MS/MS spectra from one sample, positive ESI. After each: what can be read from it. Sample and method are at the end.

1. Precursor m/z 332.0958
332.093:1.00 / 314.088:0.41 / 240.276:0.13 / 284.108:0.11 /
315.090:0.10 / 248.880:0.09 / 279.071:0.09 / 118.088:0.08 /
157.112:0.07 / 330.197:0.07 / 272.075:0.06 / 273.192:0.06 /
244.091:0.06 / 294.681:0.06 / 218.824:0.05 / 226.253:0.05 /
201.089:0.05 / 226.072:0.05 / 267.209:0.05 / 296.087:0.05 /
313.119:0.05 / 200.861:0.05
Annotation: Tentative composition C11H19NNaO9+. A better scan would help confirm this. Observed at 10.7 min.

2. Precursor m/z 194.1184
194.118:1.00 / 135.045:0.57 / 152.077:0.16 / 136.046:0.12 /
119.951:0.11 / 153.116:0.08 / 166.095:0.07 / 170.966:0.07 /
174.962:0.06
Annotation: Likely formula C11H15NO2 ([M+H]+, ion C11H16NO2+). A better scan would help confirm this. Observed at 10.9 min.
Assigned peaks: 135.045: C8H7O2+ loss of C3H9N; 194.118: C11H16NO2+ (precursor)
Possible structures for C11H15NO2 [M+H]+ (probability): CC(N)CCc1ccc2cc1OCO2: 0.06; 3-(hydroxymethyl)-N-propylbenzamide, CCCNC(=O)c1cccc(CO)c1: 0.04; 1,3-Benzodioxolylbutanamine, CCC(N)Cc1ccc2c(c1)OCO2: 0.03; none of these: 0.87

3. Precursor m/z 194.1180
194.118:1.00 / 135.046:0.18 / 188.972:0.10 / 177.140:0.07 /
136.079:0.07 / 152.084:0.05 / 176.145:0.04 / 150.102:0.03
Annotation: Tentative composition C11H16NO2+. Observed at 10.9 min.

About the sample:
Sample origin: Mus musculus
Instrument: maXis
Material: feces
Genotype: Cd8a knockout
Strain: C57Bl/6
Extract: ethanol-water (9:1)
Time: 11 months
Method: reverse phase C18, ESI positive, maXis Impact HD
Health: NASH, obesity, HCC,CD8KO, ABX
Treatment: high-fat diet
Antibiotics: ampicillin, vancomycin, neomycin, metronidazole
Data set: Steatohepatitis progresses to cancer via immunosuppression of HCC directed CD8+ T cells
